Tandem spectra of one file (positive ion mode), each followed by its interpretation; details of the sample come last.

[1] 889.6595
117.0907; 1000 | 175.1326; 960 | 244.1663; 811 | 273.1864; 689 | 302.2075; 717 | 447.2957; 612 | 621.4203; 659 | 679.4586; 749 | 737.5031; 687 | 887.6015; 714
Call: By mass alone: 117.0907 C6H13O2+. No confident formula. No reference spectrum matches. Observed at 9.4 min.

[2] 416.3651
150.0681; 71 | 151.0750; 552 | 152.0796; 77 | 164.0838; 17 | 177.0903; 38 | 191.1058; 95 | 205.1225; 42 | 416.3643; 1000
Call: Ranked ion formulas (unconfirmed): C24H51NO2P+ (score 0.09, explains 70%). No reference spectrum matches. Observed at 9.4 min.

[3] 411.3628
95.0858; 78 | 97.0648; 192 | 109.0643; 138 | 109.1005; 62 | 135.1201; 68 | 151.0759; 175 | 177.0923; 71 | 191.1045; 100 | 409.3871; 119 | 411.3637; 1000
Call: Ion formula probably C29H47O+. A better scan would help confirm this. Observed at 9.4 min.

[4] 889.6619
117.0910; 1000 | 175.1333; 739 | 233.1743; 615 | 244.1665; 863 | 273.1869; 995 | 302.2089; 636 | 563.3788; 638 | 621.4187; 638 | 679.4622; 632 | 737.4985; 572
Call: By mass alone: 117.0910 C6H13O2+. No confident formula. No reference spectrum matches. Observed at 9.4 min.

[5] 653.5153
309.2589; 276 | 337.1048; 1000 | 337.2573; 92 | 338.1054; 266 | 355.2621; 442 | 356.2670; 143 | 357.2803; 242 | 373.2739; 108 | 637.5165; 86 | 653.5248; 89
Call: Ion C42H69O5+, likely [M+H]+ of C42H68O5; structure open. Observed at 9.4 min.

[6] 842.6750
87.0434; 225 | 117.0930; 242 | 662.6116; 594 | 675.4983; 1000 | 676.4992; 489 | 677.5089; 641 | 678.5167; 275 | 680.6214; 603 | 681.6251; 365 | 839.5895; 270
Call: Ion formula probably C48H92NO10+. A better scan would help confirm this. Observed at 9.4 min.

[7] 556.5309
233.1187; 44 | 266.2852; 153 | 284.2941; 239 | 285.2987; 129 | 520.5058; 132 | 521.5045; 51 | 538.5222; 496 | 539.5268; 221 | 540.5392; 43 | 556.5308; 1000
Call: Composition C34H70NO4+; not identified further. A better scan would help confirm this. Observed at 9.4 min.

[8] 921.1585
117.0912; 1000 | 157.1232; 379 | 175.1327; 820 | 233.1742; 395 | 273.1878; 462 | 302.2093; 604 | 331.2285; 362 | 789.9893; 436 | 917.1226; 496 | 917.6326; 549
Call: By mass alone: 117.0912 C6H13O2+. No confident formula. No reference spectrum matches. Observed at 9.5 min.

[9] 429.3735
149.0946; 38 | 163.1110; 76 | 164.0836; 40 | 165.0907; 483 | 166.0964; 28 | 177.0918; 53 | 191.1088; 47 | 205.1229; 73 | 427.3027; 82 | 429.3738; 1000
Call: Composition C29H49O2+; not identified further. A better scan would help confirm this. Observed at 9.7 min.
Peaks:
  m/z 429.3738 C29H49O2+ precursor
  m/z 165.0907 C10H13O2+
  m/z 163.1110 C11H15O+

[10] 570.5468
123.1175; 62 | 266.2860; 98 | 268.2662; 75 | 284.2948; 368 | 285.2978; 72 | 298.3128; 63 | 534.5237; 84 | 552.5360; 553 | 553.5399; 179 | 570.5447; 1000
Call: Ion C35H72NO4+, likely [M+H]+ of C35H71NO4; structure open. Class: Sphingolipids. Observed at 9.7 min.
Peaks:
  m/z 570.5447 C35H72NO4+ precursor
  m/z 552.5360 C35H70NO3+ (H2O lost)
  m/z 534.5237 C35H68NO2+ (2 H2O lost)
  m/z 284.2948 C18H38NO+
  m/z 123.1175 C9H15+

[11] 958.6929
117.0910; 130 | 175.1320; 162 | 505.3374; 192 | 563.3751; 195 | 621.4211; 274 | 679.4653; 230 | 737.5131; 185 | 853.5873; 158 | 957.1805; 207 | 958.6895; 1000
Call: By mass alone: 117.0910 C6H13O2+. No confident formula. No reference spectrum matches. Observed at 9.7 min.

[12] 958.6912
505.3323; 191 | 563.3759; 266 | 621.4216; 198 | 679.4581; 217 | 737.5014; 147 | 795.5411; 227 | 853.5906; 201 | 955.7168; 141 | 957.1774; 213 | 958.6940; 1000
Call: No confident formula. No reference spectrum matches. Observed at 9.7 min.

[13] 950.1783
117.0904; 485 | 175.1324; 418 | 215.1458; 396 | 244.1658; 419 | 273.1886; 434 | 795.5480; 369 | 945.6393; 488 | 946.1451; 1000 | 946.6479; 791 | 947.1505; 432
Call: By mass alone: 117.0904 C6H13O2+. No confident formula. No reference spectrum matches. Observed at 9.7 min.

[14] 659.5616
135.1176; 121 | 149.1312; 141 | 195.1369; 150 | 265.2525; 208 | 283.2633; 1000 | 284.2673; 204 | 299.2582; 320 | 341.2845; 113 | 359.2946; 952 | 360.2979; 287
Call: Ion C42H75O5+, likely [M+H]+ of C42H74O5; structure open. Class: Steroids and steroid derivatives. Observed at 9.7 min.
Peaks:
  m/z 359.2946 C24H39O2+
  m/z 341.2845 C24H37O+
  m/z 299.2582 C18H35O3+
  m/z 283.2633 C18H35O2+
  m/z 265.2525 C18H33O+
  m/z 195.1369 C12H19O2+
  m/z 149.1312 C11H17+

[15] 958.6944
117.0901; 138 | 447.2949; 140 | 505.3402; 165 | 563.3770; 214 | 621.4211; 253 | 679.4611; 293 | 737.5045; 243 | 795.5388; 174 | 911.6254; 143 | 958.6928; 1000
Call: No confident formula. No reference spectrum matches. Observed at 9.7 min.

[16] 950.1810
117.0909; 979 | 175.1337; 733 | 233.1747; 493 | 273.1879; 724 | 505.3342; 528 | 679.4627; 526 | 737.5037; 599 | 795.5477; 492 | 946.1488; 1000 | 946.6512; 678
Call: By mass alone: 117.0909 C6H13O2+. No confident formula. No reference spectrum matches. Observed at 9.7 min.

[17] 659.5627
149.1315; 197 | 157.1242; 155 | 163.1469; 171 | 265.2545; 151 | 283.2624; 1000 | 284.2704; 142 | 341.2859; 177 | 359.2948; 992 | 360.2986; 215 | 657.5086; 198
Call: Ion C42H75O5+, likely [M+H]+ of C42H74O5; structure open. Observed at 9.7 min.
Peaks:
  m/z 359.2948 C24H39O2+
  m/z 283.2624 C18H35O2+
  m/z 163.1469 C12H19+
  m/z 149.1315 C11H17+

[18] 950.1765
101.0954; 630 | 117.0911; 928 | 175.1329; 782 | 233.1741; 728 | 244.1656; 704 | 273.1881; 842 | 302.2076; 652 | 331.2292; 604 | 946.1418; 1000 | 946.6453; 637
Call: By mass alone: 117.0911 C6H13O2+. No confident formula. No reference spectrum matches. Observed at 9.8 min.

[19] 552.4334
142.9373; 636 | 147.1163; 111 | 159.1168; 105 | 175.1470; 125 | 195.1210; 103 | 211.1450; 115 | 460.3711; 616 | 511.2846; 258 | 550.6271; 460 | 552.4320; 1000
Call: By mass alone: 159.1168 C12H15+, 147.1163 C11H15+. No confident formula. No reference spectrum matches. Observed at 9.8 min.

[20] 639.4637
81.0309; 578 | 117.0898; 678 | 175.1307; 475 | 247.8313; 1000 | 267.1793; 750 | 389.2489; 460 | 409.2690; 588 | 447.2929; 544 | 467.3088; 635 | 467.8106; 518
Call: No confident formula. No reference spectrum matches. Observed at 9.8 min.

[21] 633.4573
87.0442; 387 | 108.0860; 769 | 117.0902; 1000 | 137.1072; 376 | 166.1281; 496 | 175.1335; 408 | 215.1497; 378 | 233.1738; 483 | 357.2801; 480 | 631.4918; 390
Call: By mass alone: 137.1072 C8H13N2+, 87.0442 C4H7O2+. No confident formula. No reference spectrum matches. Observed at 9.8 min.

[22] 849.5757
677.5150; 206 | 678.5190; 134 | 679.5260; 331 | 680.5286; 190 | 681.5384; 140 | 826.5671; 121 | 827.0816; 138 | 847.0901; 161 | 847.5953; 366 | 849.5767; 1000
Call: No confident formula. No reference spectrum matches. Observed at 9.8 min.

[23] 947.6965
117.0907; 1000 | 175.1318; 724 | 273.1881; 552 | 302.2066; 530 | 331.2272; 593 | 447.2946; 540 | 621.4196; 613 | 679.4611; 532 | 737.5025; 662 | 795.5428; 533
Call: By mass alone: 117.0907 C6H13O2+. No confident formula. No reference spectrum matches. Observed at 9.8 min.

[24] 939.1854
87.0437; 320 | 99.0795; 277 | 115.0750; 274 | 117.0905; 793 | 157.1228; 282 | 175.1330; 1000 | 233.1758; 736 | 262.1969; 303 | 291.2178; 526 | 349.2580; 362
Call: By mass alone: 117.0905 C6H13O2+, 115.0750 C6H11O2+, 87.0437 C4H7O2+. No confident formula. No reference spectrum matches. Observed at 9.8 min.

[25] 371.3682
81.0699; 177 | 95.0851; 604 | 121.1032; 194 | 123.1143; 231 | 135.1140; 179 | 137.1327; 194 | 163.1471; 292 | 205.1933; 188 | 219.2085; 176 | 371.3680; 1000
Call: Composition C27H47+; not identified further. A better scan would help confirm this. Observed at 9.8 min.

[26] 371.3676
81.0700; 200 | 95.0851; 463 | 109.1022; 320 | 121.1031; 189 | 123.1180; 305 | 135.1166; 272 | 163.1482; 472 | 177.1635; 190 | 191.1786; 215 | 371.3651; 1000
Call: Composition C27H47+; not identified further. A better scan would help confirm this. Observed at 9.8 min.
Peaks:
  m/z 371.3651 C27H47+ precursor
  m/z 191.1786 C14H23+
  m/z 177.1635 C13H21+
  m/z 163.1482 C12H19+
  m/z 135.1166 C10H15+
  m/z 95.0851 C7H11+
  m/z 81.0700 C6H9+

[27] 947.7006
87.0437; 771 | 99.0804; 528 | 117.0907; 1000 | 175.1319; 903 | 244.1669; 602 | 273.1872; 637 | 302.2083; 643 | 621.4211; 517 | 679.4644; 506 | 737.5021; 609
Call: By mass alone: 117.0907 C6H13O2+, 99.0804 C6H11O+, 87.0437 C4H7O2+. No confident formula. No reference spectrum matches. Observed at 9.8 min.

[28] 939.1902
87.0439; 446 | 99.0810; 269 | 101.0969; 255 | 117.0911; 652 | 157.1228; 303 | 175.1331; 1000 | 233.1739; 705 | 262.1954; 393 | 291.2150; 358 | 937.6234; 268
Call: By mass alone: 117.0911 C6H13O2+, 87.0439 C4H7O2+. No confident formula. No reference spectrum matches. Observed at 9.9 min.

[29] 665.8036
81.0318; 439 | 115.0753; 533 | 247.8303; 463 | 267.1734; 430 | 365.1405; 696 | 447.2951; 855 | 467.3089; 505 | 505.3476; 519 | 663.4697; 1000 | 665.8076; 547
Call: Reads as inorganic or metal-containing ion. A better scan would help confirm this. Observed at 9.9 min.

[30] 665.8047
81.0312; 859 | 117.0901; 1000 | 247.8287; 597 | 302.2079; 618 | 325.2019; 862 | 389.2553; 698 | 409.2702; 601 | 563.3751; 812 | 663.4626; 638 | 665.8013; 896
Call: Reads as inorganic or metal-containing ion. A better scan would help confirm this. Observed at 9.9 min.

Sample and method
Organism or sample type: Homo sapiens
Instrument: maXis
Sample metadata: material: feces
Data set: Danone fermentation study
MassIVE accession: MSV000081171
